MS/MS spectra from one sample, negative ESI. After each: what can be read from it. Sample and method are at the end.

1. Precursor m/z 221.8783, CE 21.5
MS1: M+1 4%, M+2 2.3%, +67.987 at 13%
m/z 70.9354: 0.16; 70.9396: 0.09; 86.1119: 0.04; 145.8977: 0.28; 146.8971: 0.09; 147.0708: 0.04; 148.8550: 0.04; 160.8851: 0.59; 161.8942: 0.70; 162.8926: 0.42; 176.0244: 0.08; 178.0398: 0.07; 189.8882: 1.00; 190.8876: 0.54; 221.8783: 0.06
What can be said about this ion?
Reads as inorganic or metal-containing ion. Retention 25.2 min.

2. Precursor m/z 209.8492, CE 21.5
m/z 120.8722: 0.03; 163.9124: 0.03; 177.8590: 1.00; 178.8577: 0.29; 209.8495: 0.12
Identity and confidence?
Reads as inorganic or metal-containing ion. This scan alone may not settle the call. Retention 25.2 min.

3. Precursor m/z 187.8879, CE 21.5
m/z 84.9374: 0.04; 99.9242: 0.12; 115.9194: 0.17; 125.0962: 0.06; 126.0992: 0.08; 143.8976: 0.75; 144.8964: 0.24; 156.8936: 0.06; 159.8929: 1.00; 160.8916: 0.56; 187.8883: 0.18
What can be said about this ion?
Reads as inorganic or metal-containing ion. Retention 25.2 min.

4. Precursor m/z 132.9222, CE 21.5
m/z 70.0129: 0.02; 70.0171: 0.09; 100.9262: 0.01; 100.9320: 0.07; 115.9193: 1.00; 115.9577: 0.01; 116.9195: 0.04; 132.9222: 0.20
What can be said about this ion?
Reads as inorganic or metal-containing ion. This scan alone may not settle the call. Retention 25.2 min.

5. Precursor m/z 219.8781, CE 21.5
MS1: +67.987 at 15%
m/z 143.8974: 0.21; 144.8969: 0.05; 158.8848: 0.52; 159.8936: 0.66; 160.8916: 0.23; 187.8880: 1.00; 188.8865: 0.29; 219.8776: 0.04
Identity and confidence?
Reads as inorganic or metal-containing ion. Retention 25.2 min.

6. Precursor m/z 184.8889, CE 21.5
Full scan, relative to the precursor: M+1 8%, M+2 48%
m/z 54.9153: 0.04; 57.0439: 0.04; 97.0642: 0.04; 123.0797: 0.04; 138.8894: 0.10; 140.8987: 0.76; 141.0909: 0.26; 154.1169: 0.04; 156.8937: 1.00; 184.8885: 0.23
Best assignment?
Losses from the precursor: CO to 156.8937, CO2 to 140.8987. No confident formula. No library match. Retention 25.2 min.

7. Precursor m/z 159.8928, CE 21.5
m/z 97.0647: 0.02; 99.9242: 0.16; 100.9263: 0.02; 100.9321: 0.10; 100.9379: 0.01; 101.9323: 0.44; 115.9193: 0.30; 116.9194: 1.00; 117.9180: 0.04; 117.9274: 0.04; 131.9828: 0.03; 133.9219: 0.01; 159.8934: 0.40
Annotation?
Reads as inorganic or metal-containing ion. The spectrum may be mixed. Retention 25.2 min.

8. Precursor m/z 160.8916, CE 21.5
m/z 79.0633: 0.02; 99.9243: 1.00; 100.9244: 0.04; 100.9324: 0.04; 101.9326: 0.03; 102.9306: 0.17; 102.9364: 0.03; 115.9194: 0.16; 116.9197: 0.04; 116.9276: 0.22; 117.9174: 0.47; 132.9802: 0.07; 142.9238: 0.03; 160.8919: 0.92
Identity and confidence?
Reads as inorganic or metal-containing ion. The spectrum may be mixed. Retention 25.2 min.

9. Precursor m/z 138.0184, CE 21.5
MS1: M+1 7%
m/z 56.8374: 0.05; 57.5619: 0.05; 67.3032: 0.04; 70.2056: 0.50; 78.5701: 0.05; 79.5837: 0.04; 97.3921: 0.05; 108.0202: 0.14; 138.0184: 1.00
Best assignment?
Reads as inorganic or metal-containing ion. This scan alone may not settle the call. Retention 25.2 min.

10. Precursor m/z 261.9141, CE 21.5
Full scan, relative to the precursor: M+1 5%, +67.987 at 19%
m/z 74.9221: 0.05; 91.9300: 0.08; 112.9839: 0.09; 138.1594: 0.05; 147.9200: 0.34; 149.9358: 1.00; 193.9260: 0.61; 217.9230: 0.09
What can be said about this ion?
Reads as inorganic or metal-containing ion. Retention 25.2 min.

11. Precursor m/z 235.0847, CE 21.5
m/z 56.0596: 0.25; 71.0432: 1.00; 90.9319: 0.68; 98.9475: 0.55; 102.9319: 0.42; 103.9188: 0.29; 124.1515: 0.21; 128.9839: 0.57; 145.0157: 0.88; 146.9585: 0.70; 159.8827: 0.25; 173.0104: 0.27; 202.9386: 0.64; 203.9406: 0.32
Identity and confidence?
Reads as inorganic or metal-containing ion. This scan alone may not settle the call. Retention 25.2 min.

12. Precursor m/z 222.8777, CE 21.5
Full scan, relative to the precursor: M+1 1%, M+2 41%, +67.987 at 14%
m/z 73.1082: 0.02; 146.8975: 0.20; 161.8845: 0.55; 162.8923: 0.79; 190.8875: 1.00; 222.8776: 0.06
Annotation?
Reads as inorganic or metal-containing ion. Retention 25.2 min.

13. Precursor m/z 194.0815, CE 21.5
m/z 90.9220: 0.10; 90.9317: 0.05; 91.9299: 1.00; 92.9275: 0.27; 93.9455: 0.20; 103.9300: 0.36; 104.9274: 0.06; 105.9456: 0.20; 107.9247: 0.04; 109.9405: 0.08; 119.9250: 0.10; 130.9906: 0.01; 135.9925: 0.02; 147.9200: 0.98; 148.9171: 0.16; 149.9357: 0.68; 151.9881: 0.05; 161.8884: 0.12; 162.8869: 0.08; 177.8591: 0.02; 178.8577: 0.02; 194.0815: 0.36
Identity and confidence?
Reads as inorganic or metal-containing ion. The spectrum may be mixed. Retention 25.2 min.

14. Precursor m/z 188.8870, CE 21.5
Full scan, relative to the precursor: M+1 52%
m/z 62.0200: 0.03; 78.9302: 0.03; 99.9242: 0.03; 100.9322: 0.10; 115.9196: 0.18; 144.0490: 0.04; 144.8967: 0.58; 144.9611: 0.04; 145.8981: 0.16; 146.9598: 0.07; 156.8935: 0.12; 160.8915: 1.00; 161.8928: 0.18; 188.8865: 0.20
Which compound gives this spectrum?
Reads as inorganic or metal-containing ion. Retention 25.2 min.

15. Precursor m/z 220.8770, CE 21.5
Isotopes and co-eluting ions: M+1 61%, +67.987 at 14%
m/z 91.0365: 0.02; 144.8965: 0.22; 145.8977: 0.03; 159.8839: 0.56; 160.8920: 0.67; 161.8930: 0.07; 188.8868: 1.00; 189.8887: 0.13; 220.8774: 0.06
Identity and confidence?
Reads as inorganic or metal-containing ion. Retention 25.2 min.

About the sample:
Source: Solanum lycopersicum
Mass spectrometer: Thermo Q Exactive Plus Orbitrap
Preparation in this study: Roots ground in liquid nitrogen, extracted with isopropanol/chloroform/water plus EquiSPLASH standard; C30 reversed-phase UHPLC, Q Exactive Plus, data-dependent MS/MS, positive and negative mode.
Treatment: hypoxia (48 h waterlogging)
Method: C30 reversed phase, negative mode
Extract: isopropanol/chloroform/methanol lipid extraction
Strain: Moneymaker
Material: roots
Dataset: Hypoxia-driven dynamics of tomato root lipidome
